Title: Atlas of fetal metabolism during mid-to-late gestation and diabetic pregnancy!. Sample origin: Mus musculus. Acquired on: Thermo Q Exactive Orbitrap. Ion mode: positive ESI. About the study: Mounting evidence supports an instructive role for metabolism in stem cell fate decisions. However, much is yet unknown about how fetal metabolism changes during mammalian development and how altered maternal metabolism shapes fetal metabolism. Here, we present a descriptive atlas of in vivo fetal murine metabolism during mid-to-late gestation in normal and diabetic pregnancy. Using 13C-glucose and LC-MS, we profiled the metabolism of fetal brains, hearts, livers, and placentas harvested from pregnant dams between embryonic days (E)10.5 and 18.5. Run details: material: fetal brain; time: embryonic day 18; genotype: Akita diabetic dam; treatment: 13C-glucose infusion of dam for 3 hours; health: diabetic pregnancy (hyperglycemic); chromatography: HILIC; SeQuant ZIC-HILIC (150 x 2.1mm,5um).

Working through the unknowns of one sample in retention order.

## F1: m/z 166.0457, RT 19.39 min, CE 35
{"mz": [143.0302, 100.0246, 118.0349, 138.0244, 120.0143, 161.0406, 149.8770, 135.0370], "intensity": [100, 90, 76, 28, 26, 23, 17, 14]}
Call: Likely magnesium adduct ion: MgC5H8N3O2+.

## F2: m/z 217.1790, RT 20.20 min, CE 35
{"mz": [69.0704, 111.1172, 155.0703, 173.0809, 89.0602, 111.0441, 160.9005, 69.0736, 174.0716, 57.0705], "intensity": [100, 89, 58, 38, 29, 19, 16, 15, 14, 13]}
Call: Peaks explained: 111.1172 C8H15+, 69.0704 C5H9+, 57.0705 C4H9+. C12H25O3+; most likely C12H24O3 as [M+H]+. No structure assigned.
Structure candidates for C12H24O3 [M+H]+, most likely first: CC(C)C(=O)OCC(C)(C)C(O)C(C)C: 0.32; CCCCCC(O)CCOC(=O)C(C)C (in silico): 0.04; Propanoic acid, 2-methyl-, 2-ethyl-3-hydroxyhexyl ester, CCCC(O)C(CC)COC(=O)C(C)C: 0.04; (2-ethyl-5-hydroxyhexyl) 2-methylpropanoate, CCC(CCC(C)O)COC(=O)C(C)C: 0.04; something else: 0.56

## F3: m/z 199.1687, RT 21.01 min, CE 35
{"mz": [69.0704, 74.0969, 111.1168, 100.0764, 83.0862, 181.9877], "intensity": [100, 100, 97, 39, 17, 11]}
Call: C12H23O2+; most likely C12H22O2 as [M+H]+. No structure assigned. This scan alone may not settle the call. The spectrum may be mixed.

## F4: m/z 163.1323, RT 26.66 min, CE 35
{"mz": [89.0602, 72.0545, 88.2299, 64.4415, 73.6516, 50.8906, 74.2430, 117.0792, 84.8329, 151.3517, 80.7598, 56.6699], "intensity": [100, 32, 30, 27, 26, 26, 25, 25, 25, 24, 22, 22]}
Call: C8H19O3+; most likely C8H18O3 as [M+H]+. No structure assigned. Much of the strong signal is not assigned to this ion.
